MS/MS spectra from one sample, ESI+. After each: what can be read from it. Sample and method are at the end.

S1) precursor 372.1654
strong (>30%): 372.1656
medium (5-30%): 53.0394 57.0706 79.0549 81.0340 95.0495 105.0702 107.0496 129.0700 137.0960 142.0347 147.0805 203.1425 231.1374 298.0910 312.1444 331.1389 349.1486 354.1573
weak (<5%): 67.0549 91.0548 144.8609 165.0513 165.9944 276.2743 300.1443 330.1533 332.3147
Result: Best ion formula, uncertain: C17H26NO8+. Energy setting: 27.5.
Annotated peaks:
  372.1656: C17H26NO8+ (precursor)
  331.1389: C15H23O8+ (loss of C2H3N)
  312.1444: C15H22NO6+ (loss of C2H4O2)
  300.1443: C14H22NO6+ (loss of C3H4O2)
  231.1374: C15H19O2+
  203.1425: C14H19O+
  147.0805: C10H11O+
  142.0347: C2H8NO6+
  137.0960: C9H13O+
  129.0700: C10H9+
  107.0496: C7H7O+
  105.0702: C8H9+
  95.0495: C6H7O+
  91.0548: C7H7+
  81.0340: C5H5O+
  79.0549: C6H7+
  67.0549: C5H7+
  57.0706: C4H9+
  53.0394: C4H5+

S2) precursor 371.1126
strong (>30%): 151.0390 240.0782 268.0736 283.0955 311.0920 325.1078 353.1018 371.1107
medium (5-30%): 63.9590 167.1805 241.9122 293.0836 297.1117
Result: Ion C20H19O7+, likely [M+H]+ of C20H18O7; structure open. Energy setting: 27.5.
Annotated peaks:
  371.1107: C20H19O7+ (precursor)
  353.1018: C20H17O6+ (loss of H2O)
  325.1078: C19H17O5+ (loss of CH2O2)
  311.0920: C18H15O5+ (loss of C2H4O2)
  297.1117: C18H17O4+ (loss of C2H2O3)
  268.0736: C16H12O4+•
  240.0782: C15H12O3+•
  151.0390: C8H7O3+
Ranked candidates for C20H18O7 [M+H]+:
  COc1cc(-c2oc3c(OC)cc(CCC(=O)O)cc3c2C=O)ccc1O (in silico) (0.05)
  COc1cc(-c2oc3cc(OC)c(CCC(=O)O)cc3c2C=O)ccc1O (in silico) (0.05)
  not listed (0.90)

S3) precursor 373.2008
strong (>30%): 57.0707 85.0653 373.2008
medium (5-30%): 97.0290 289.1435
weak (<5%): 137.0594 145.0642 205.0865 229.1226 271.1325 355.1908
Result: Ion C22H29O5+, likely [M+H]+ of C22H28O5; structure open. Energy setting: 27.5.
Annotated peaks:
  373.2008: C22H29O5+ (precursor)
  289.1435: C17H21O4+ (loss of C5H8O)
  229.1226: C15H17O2+
  205.0865: C12H13O3+
  97.0290: C5H5O2+
  85.0653: C5H9O+
  57.0707: C4H9+

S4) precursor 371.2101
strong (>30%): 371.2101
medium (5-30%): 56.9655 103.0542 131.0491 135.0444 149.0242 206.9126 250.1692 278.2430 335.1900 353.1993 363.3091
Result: Losses from the precursor: H2O to 353.1993, 2 H2O to 335.1900. Low-mass fragments fit 103.0542 C8H7+. No confident formula. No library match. Energy setting: 27.5.

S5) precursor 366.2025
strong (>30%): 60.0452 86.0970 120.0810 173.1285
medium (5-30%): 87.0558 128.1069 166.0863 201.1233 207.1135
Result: Tentatively Ser-Leu-Phe, CC(C)CC(NC(=O)C(N)CO)C(=O)NC(Cc1ccccc1)C(=O)O or a related isomer (C18H27N3O5, [M+H]+). Energy setting: 27.5.
Annotated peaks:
  207.1135: C11H15N2O2+
  201.1233: C9H17N2O3+
  173.1285: C8H17N2O2+
  166.0863: C9H12NO2+
  128.1069: C7H14NO+
  120.0810: C8H10N+
  87.0558: C3H7N2O+
  86.0970: C5H12N+
  60.0452: C2H6NO+
Ranked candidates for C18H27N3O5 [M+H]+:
  Ser-Leu-Phe, CC(C)CC(NC(=O)C(N)CO)C(=O)NC(Cc1ccccc1)C(=O)O (0.26)
  Ser-Ile-Phe, CCC(C)C(NC(=O)C(N)CO)C(=O)NC(Cc1ccccc1)C(=O)O (0.07)
  not listed (0.67)

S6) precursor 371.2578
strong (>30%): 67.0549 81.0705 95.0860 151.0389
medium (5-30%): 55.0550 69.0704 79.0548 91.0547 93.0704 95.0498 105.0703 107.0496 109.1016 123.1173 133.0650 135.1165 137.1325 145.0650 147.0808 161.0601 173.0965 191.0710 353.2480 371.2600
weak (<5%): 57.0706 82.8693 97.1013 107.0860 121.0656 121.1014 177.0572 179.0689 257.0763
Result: Ion C24H35O3+, likely [M+H]+ of C24H34O3; structure open. Energy setting: 27.5.
Annotated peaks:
  371.2600: C24H35O3+ (precursor)
  353.2480: C24H33O2+ (loss of H2O)
  191.0710: C11H11O3+
  173.0965: C12H13O+
  161.0601: C10H9O2+
  151.0389: C8H7O3+
  147.0808: C10H11O+
  145.0650: C10H9O+
  137.1325: C10H17+
  135.1165: C10H15+
  133.0650: C9H9O+
  123.1173: C9H15+
  121.1014: C9H13+
  121.0656: C8H9O+
  109.1016: C8H13+
  107.0860: C8H11+
  107.0496: C7H7O+
  105.0703: C8H9+
  97.1013: C7H13+
  95.0860: C7H11+
  95.0498: C6H7O+
  93.0704: C7H9+
  91.0547: C7H7+
  81.0705: C6H9+
  79.0548: C6H7+
  69.0704: C5H9+
  67.0549: C5H7+
  55.0550: C4H7+

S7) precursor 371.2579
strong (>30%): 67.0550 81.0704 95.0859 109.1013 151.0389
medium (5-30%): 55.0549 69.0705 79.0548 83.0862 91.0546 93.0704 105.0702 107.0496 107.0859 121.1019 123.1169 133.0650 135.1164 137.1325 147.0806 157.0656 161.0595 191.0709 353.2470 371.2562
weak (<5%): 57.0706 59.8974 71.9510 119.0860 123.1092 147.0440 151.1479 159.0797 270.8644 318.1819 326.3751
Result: Ion C24H35O3+, likely [M+H]+ of C24H34O3; structure open. Energy setting: 27.5.
Annotated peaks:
  371.2562: C24H35O3+ (precursor)
  353.2470: C24H33O2+ (loss of H2O)
  191.0709: C11H11O3+
  161.0595: C10H9O2+
  159.0797: C11H11O+
  157.0656: C11H9O+
  151.1479: C11H19+
  151.0389: C8H7O3+
  147.0806: C10H11O+
  147.0440: C9H7O2+
  137.1325: C10H17+
  135.1164: C10H15+
  133.0650: C9H9O+
  123.1169: C9H15+
  121.1019: C9H13+
  119.0860: C9H11+
  109.1013: C8H13+
  107.0859: C8H11+
  107.0496: C7H7O+
  105.0702: C8H9+
  95.0859: C7H11+
  93.0704: C7H9+
  91.0546: C7H7+
  83.0862: C6H11+
  81.0704: C6H9+
  79.0548: C6H7+
  69.0705: C5H9+
  67.0550: C5H7+
  57.0706: C4H9+
  55.0549: C4H7+

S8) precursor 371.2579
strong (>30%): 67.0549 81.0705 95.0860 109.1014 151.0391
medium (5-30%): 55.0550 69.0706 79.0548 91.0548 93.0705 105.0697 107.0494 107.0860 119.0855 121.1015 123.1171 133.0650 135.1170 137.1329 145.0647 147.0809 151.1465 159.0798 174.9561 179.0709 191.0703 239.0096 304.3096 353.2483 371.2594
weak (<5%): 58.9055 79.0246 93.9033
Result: Ion C24H35O3+, likely [M+H]+ of C24H34O3; structure open. Energy setting: 27.5.
Annotated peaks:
  371.2594: C24H35O3+ (precursor)
  353.2483: C24H33O2+ (loss of H2O)
  191.0703: C11H11O3+
  179.0709: C10H11O3+
  159.0798: C11H11O+
  151.0391: C8H7O3+
  147.0809: C10H11O+
  145.0647: C10H9O+
  137.1329: C10H17+
  135.1170: C10H15+
  133.0650: C9H9O+
  123.1171: C9H15+
  121.1015: C9H13+
  119.0855: C9H11+
  109.1014: C8H13+
  107.0860: C8H11+
  107.0494: C7H7O+
  105.0697: C8H9+
  95.0860: C7H11+
  93.0705: C7H9+
  91.0548: C7H7+
  81.0705: C6H9+
  79.0548: C6H7+
  69.0706: C5H9+
  67.0549: C5H7+
  55.0550: C4H7+

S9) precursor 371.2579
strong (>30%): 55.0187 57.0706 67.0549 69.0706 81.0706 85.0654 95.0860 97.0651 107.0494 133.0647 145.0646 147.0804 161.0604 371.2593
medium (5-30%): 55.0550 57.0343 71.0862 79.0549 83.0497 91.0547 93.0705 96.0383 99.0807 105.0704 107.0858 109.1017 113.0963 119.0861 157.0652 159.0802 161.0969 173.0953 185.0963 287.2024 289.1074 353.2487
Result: Losses from the precursor: H2O to 353.2487. Low-mass fragments fit 159.0802 C11H11O+, 119.0861 C9H11+, 113.0963 C7H13O+, 109.1017 C8H13+, 107.0858 C8H11+, 107.0494 C7H7O+, 105.0704 C8H9+, 99.0807 C6H11O+, 97.0651 C6H9O+, 95.0860 C7H11+, 93.0705 C7H9+, 91.0547 C7H7+, 85.0654 C5H9O+, 83.0497 C5H7O+, 79.0549 C6H7+. Commonly read as 91.0547 (benzyl or tropylium), though other structures fit. No confident formula. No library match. Energy setting: 27.5.

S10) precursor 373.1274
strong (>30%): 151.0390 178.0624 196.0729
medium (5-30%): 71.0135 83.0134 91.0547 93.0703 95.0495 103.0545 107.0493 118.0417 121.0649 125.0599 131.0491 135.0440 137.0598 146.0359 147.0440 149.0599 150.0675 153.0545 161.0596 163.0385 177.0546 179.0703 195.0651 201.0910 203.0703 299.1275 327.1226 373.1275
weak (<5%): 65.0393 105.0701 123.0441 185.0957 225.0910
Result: Ion C20H21O7+, likely [M+H]+ of C20H20O7; structure open. Energy setting: 27.5.
Annotated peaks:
  373.1275: C20H21O7+ (precursor)
  327.1226: C19H19O5+ (loss of CH2O2)
  299.1275: C18H19O4+ (loss of C2H2O3)
  225.0910: C15H13O2+
  203.0703: C12H11O3+
  201.0910: C13H13O2+
  196.0729: C10H12O4+•
  195.0651: C10H11O4+
  185.0957: C13H13O+
  179.0703: C10H11O3+
  178.0624: C10H10O3+•
  177.0546: C10H9O3+
  163.0385: C9H7O3+
  161.0596: C10H9O2+
  153.0545: C8H9O3+
  151.0390: C8H7O3+
  149.0599: C9H9O2+
  147.0440: C9H7O2+
  137.0598: C8H9O2+
  135.0440: C8H7O2+
  131.0491: C9H7O+
  125.0599: C7H9O2+
  123.0441: C7H7O2+
  121.0649: C8H9O+
  107.0493: C7H7O+
  105.0701: C8H9+
  103.0545: C8H7+
  95.0495: C6H7O+
  93.0703: C7H9+
  91.0547: C7H7+
  83.0134: C4H3O2+
  71.0135: C3H3O2+
  65.0393: C5H5+
Ranked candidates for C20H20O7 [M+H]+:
  COc1cc(C(=O)C(CO)Oc2ccc(C=CC=O)cc2OC)ccc1O (in silico) (0.18)
  not listed (0.82)

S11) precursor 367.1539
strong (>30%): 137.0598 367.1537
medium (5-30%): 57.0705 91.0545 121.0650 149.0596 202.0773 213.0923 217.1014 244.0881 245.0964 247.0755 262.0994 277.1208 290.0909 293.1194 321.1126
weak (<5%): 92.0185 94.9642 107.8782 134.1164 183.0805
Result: Ion C22H23O5+, likely [M+H]+ of C22H22O5; structure open. Energy setting: 27.5.
Annotated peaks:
  367.1537: C22H23O5+ (precursor)
  321.1126: C20H17O4+ (loss of C2H6O)
  262.0994: C18H14O2+•
  247.0755: C17H11O2+
  245.0964: C18H13O+
  244.0881: C18H12O+•
  217.1014: C17H13+
  202.0773: C16H10+•
  183.0805: C13H11O+
  149.0596: C9H9O2+
  137.0598: C8H9O2+
  121.0650: C8H9O+
  91.0545: C7H7+
  57.0705: C4H9+
Ranked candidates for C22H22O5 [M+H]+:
  Cyclovalone, COc1cc(C=C2CCCC(=Cc3ccc(O)c(OC)c3)C2=O)ccc1O (0.39)
  not listed (0.61)

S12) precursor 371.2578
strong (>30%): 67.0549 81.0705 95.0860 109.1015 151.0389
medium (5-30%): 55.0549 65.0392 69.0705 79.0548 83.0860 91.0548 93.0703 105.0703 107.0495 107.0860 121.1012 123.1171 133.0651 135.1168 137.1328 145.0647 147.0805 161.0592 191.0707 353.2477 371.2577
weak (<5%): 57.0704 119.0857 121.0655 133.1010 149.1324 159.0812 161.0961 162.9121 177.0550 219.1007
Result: Ion C24H35O3+, likely [M+H]+ of C24H34O3; structure open. Energy setting: 27.5.
Annotated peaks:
  371.2577: C24H35O3+ (precursor)
  353.2477: C24H33O2+ (loss of H2O)
  191.0707: C11H11O3+
  177.0550: C10H9O3+
  161.0961: C11H13O+
  161.0592: C10H9O2+
  159.0812: C11H11O+
  151.0389: C8H7O3+
  149.1324: C11H17+
  147.0805: C10H11O+
  145.0647: C10H9O+
  137.1328: C10H17+
  135.1168: C10H15+
  133.1010: C10H13+
  133.0651: C9H9O+
  123.1171: C9H15+
  121.1012: C9H13+
  119.0857: C9H11+
  109.1015: C8H13+
  107.0860: C8H11+
  107.0495: C7H7O+
  105.0703: C8H9+
  95.0860: C7H11+
  93.0703: C7H9+
  91.0548: C7H7+
  83.0860: C6H11+
  81.0705: C6H9+
  79.0548: C6H7+
  69.0705: C5H9+
  67.0549: C5H7+
  65.0392: C5H5+
  55.0549: C4H7+

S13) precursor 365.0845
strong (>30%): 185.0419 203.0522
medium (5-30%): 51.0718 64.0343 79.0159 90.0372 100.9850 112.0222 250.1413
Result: Ranked ion formulas (unconfirmed): C15H18NaO9+, score 0.51. Top candidate: [M+Na]+ of C15H18O9. If C15H18NaO9+: peaks explained: 203.0522 C6H12NaO6+, 185.0419 C6H10NaO5+, 100.9850 CH2NaO4+, 79.0159 C3H4NaO+. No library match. Energy setting: 27.5.

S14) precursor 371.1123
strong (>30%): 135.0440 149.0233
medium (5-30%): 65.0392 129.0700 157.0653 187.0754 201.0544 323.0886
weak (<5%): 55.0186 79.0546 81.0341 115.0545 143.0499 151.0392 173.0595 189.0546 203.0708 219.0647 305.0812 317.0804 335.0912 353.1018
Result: Tentatively OC1OCC2C(c3ccc4c(c3)OCO4)OC(c3ccc4c(c3)OCO4)C12 or a related isomer (C20H18O7, [M+H]+). Energy setting: 27.5.
Annotated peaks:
  353.1018: C20H17O6+ (loss of H2O)
  335.0912: C20H15O5+ (loss of 2 H2O)
  219.0647: C12H11O4+
  201.0544: C12H9O3+
  189.0546: C11H9O3+
  187.0754: C12H11O2+
  157.0653: C11H9O+
  151.0392: C8H7O3+
  149.0233: C8H5O3+
  135.0440: C8H7O2+
  129.0700: C10H9+
  81.0341: C5H5O+
  65.0392: C5H5+
Ranked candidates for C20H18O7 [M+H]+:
  Sesaminone, O=C(c1ccc2c(c1)OCO2)C1COC(c2ccc3c(c2)OCO3)C1CO (0.15)
  4-Hydroxysesamin, OC1OC(c2ccc3c(c2)OCO3)C2COC(c3ccc4c(c3)OCO4)C12 (0.09)
  paulownin, OC12COC(c3ccc4c(c3)OCO4)C1COC2c1ccc2c(c1)OCO2 (0.07)
  OC1OCC2C(c3ccc4c(c3)OCO4)OC(c3ccc4c(c3)OCO4)C12 (0.03)
  OC1(c2ccc3c(c2)OCO3)OCC2C(c3ccc4c(c3)OCO4)OCC21 (in silico) (0.03)
  not listed (0.63)

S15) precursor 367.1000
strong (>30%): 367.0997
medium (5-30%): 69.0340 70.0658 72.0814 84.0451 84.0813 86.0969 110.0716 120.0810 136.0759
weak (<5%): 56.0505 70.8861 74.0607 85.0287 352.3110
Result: Low-mass fragments fit 136.0759 C8H10NO+, 120.0810 C8H10N+, 110.0716 C5H8N3+, 86.0969 C5H12N+, 85.0287 C4H5O2+, 84.0813 C5H10N+, 69.0340 C4H5O+. Commonly read as 136.0759 (tyrosine immonium), 120.0810 (phenylalanine immonium), 110.0716 (histidine immonium), though other structures fit. No confident formula. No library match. Energy setting: 27.5.

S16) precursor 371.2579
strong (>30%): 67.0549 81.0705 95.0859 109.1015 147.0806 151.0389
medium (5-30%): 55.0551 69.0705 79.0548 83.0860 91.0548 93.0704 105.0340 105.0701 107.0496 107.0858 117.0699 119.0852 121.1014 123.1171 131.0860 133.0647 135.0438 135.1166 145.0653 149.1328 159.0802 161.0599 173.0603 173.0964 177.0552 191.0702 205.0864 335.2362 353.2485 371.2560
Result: Ion C24H35O3+, likely [M+H]+ of C24H34O3; structure open. Energy setting: 27.5.
Annotated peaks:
  371.2560: C24H35O3+ (precursor)
  353.2485: C24H33O2+ (loss of H2O)
  335.2362: C24H31O+ (loss of 2 H2O)
  205.0864: C12H13O3+
  191.0702: C11H11O3+
  177.0552: C10H9O3+
  173.0964: C12H13O+
  173.0603: C11H9O2+
  161.0599: C10H9O2+
  159.0802: C11H11O+
  151.0389: C8H7O3+
  149.1328: C11H17+
  147.0806: C10H11O+
  145.0653: C10H9O+
  135.1166: C10H15+
  135.0438: C8H7O2+
  133.0647: C9H9O+
  131.0860: C10H11+
  123.1171: C9H15+
  121.1014: C9H13+
  119.0852: C9H11+
  117.0699: C9H9+
  109.1015: C8H13+
  107.0858: C8H11+
  107.0496: C7H7O+
  105.0701: C8H9+
  105.0340: C7H5O+
  95.0859: C7H11+
  93.0704: C7H9+
  91.0548: C7H7+
  83.0860: C6H11+
  81.0705: C6H9+
  79.0548: C6H7+
  69.0705: C5H9+
  67.0549: C5H7+
  55.0551: C4H7+

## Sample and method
Species named by the depositors: Ginkgo biloba
Instrument: Q Exactive
Dataset: Reference metabolome of Ginkgo biloba, several tissues, redundant spectra removed
